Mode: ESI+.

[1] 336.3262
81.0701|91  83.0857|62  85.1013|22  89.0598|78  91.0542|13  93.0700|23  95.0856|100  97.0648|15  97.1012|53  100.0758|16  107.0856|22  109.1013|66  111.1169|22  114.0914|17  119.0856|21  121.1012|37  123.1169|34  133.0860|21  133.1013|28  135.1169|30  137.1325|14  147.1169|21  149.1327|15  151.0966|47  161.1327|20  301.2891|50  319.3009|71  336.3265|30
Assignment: Mass differences fit NH3 to 319.3009, H2O + NH3 to 301.2891. Fragment formulas: 109.1013 C8H13+, 95.0856 C7H11+, 81.0701 C6H9+. Best ion formula, uncertain: C22H42NO+. Estimated probability 0.87. Elutes at 11.0 min.

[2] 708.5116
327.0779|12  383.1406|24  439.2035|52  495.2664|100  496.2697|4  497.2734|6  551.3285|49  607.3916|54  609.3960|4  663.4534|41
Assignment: Mass differences fit C2H7N to 663.4534. Tentative formulas, best first: C44H71NO4P+ (76% of fragment height). Elutes at 11.0 min.

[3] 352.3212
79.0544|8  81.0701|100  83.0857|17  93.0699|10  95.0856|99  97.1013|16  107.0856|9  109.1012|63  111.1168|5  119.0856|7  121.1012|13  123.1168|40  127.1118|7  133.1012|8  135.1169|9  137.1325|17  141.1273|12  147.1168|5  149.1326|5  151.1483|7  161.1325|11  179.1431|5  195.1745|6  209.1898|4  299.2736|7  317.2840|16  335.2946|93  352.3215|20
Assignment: Mass differences fit NH3 to 335.2946, H2O + NH3 to 317.2840. Assigned ions: 335.2946 C22H39O2+, 95.0856 C7H11+, 81.0701 C6H9+. A weak lead: FA 22:3, C22H38O2, [M+NH4]+. Estimated probability 0.55. Elutes at 11.0 min.

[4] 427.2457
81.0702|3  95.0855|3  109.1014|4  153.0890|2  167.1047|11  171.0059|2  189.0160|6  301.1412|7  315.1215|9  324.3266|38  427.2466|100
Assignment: Fragment formulas: 315.1215 C16H20NaO5+, 301.1412 C16H22NaO4+, 189.0160 C8H6NaO4+, 167.1047 C8H16NaO2+. Best ion formula, uncertain: C24H36NaO5+. Elutes at 11.0 min.

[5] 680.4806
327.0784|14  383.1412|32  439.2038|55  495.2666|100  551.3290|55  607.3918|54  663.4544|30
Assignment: Mass differences fit NH3 to 663.4544. Fragments: 495.2666 C30H40O4P+, 439.2038 C26H32O4P+. [M+NH4]+ of C42H63O4P, probably Tris(2,4-di-tert-butylphenyl)phosphate, CC(C)(C)c1ccc(OP(=O)(Oc2ccc(C(C)(C)C)cc2C(C)(C)C)Oc2ccc(C(C)(C)C)cc2C(C)(C)C)c(C(C)(C)C)c1. Class: Organic phosphoric acids and derivatives. Estimated probability 0.84. Elutes at 11.0 min.
Structure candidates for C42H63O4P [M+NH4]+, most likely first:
- Tris(2,4-di-tert-butylphenyl)phosphate, CC(C)(C)c1ccc(OP(=O)(Oc2ccc(C(C)(C)C)cc2C(C)(C)C)Oc2ccc(C(C)(C)C)cc2C(C)(C)C)c(C(C)(C)C)c1: 84%
- not listed: 16%

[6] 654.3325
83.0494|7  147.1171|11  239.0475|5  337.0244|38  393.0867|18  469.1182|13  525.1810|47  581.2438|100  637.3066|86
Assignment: Mass differences fit NH3 to 637.3066. [M+NH4]+ of C33H50O8P2; best candidate, uncertain: CC(C)(C)c1ccc(OP2(=O)OCC3(CO2)COP(=O)(Oc2ccc(C(C)(C)C)cc2C(C)(C)C)OC3)c(C(C)(C)C)c1. Class: Organic phosphoric acids and derivatives. Estimated probability 0.66. Elutes at 11.1 min.
Structure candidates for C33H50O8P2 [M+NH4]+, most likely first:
- CC(C)(C)c1ccc(OP2(=O)OCC3(CO2)COP(=O)(Oc2ccc(C(C)(C)C)cc2C(C)(C)C)OC3)c(C(C)(C)C)c1: 66%
- not listed: 34%

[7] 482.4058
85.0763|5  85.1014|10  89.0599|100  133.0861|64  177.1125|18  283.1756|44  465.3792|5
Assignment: Fragment formulas: 465.3792 C25H53O7+, 283.1756 C12H27O7+, 85.1014 C6H13+. Likely formula C25H52O7 ([M+NH4]+, ion C25H56NO7+). Estimated probability 0.88. Elutes at 11.1 min.
Structure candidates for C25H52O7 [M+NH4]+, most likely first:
- CCCCCCCCCCCCCOCCOCCOCCOCCOCCOCCO: 27%
- CCCCCCCCCCCC(C)OCCOCCOCCOCCOCCOCCO (in silico): 8%
- not listed: 65%

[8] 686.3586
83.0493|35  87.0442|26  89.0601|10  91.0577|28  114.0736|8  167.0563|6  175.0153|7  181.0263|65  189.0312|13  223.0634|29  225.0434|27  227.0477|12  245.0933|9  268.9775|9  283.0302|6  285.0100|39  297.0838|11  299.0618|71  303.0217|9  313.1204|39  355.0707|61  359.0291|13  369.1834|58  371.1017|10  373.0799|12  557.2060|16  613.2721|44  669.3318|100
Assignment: Likely siloxane background ion. Estimated probability 0.95. Elutes at 11.1 min.

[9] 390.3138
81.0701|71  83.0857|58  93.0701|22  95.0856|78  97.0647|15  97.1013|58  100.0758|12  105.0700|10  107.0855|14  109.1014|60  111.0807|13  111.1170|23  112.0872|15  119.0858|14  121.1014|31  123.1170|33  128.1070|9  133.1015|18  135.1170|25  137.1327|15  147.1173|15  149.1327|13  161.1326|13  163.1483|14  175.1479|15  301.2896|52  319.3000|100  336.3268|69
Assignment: Low-mass fragments fit 109.1014 C8H13+, 97.1013 C7H13+, 95.0856 C7H11+, 83.0857 C6H11+, 81.0701 C6H9+. Elutes at 11.1 min.

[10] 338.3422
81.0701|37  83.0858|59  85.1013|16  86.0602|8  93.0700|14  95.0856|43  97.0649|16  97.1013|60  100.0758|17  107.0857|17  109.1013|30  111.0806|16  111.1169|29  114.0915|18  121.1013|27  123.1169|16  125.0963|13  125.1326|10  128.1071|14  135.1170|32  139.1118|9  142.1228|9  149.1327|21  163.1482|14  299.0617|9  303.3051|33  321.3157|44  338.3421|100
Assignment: Mass differences fit NH3 to 321.3157, H2O + NH3 to 303.3051. Peaks explained: 97.1013 C7H13+, 83.0858 C6H11+. Likely formula C22H43NO ([M+H]+, ion C22H44NO+). Class: Fatty Acyls. Estimated probability 0.98. Elutes at 11.2 min.

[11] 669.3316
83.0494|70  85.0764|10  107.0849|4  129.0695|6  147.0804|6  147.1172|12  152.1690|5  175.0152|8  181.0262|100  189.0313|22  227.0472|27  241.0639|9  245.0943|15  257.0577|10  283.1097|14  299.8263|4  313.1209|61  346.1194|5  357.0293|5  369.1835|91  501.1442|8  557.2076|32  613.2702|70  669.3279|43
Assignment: Mass differences fit C4H8 to 613.2702. Main product ions: 369.1835 C19H30O5P+, 181.0262 C5H10O5P+, 83.0494 C5H7O+. Likely formula C34H54O9P2 ([M+H]+, ion C34H55O9P2+). Estimated probability 0.83. Elutes at 11.2 min.
Structure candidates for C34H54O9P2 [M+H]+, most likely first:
- COP(=O)(OCC1(CO)COP(=O)(Oc2ccc(C(C)(C)C)cc2C(C)(C)C)OC1)Oc1ccc(C(C)(C)C)cc1C(C)(C)C (in silico): 19%
- not listed: 81%

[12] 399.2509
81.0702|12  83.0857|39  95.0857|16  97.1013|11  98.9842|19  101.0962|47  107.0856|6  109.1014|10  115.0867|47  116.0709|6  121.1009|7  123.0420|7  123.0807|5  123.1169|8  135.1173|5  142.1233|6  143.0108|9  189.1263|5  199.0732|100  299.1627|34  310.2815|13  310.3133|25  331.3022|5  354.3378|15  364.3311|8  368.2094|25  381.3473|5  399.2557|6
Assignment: Main product ions: 199.0732 C6H16O5P+, 101.0962 C6H13O+, 83.0857 C6H11+. [M+H]+ of C18H39O7P; best candidate, uncertain: Tri(butoxyethyl)phosphate, CCCCOCCOP(=O)(OCCOCCCC)OCCOCCCC. Estimated probability 0.58. Elutes at 11.2 min.
Structure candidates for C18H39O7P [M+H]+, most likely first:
- Tri(butoxyethyl)phosphate, CCCCOCCOP(=O)(OCCOCCCC)OCCOCCCC: 58%
- not listed: 42%

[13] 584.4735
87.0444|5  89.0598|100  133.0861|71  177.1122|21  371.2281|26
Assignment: Main product ions: 371.2281 C16H35O9+, 177.1122 C8H17O4+, 133.0861 C6H13O3+, 89.0598 C4H9O2+, 87.0444 C4H7O2+. Tentatively CCCCCCCCCCCCCCOCCOCCOCCOCCOCCOCCOCCOCCO or a related isomer (C30H62O9, [M+NH4]+). Estimated probability 0.60. Elutes at 11.2 min.
Structure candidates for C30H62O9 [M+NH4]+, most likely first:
- CCCCCCCCCCCCCCOCCOCCOCCOCCOCCOCCOCCOCCO: 60%
- not listed: 40%

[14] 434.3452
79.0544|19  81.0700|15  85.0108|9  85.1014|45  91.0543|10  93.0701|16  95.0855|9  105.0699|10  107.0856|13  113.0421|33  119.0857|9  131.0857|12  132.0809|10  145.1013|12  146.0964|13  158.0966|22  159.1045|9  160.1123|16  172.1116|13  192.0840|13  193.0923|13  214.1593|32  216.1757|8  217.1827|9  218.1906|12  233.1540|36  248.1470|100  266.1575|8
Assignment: Low-mass fragments fit 160.1123 C11H14N+, 158.0966 C11H12N+, 93.0701 C7H9+, 85.1014 C6H13+, 79.0544 C6H7+. Elutes at 11.3 min.

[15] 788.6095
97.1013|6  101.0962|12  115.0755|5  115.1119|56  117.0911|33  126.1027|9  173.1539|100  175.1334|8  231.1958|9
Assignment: Assigned ions: 173.1539 C10H21O2+, 117.0911 C6H13O2+, 115.1119 C7H15O+. Likely formula C40H82O13 ([M+NH4]+, ion C40H86NO13+). Estimated probability 0.88. Elutes at 11.3 min.
Structure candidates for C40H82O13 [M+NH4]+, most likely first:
- CCCCOCC(C)OCC(C)OCC(C)OCC(C)OCC(C)OCC(C)OCC(C)OCC(C)OCC(C)OCC(C)OCC(C)OCC(C)O: 49%
- CCCCOC(C)COC(C)COC(C)COC(C)COC(C)COC(C)COC(C)COC(C)COC(C)COC(C)COC(C)COC(C)CO: 15%
- not listed: 36%

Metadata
Source given for the study: environmental samples
Acquired on: Q Exactive
Preparation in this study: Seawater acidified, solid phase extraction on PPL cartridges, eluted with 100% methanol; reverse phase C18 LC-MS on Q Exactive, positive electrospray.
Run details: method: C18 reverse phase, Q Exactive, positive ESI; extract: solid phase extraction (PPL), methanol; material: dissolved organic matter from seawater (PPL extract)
Study: Lab ETNP 2017 and 2018
